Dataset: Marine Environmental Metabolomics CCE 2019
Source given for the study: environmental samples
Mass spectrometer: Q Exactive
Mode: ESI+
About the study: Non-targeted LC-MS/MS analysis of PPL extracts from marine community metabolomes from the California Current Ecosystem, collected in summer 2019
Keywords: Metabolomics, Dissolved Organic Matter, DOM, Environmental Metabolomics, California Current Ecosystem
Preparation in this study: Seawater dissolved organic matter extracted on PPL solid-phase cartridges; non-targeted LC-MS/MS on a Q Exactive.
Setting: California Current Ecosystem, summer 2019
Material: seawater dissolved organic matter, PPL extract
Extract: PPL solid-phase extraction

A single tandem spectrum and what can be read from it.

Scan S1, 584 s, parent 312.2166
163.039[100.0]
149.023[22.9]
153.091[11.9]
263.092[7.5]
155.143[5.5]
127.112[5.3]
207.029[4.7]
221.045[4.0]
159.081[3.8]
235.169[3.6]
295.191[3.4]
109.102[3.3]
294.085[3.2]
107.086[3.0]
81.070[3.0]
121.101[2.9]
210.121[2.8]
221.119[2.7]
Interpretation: Likely formula C17H26O4 ([M+NH4]+, ion C17H30NO4+).
Assigned peaks: 163.039 C9H7O3+ loss of C8H23NO | 155.143 C10H19O+ loss of C7H11NO3 | 153.091 C9H13O2+ loss of C8H17NO2 | 149.023 C8H5O3+ loss of C9H25NO | 127.112 C8H15O+ loss of C9H15NO3
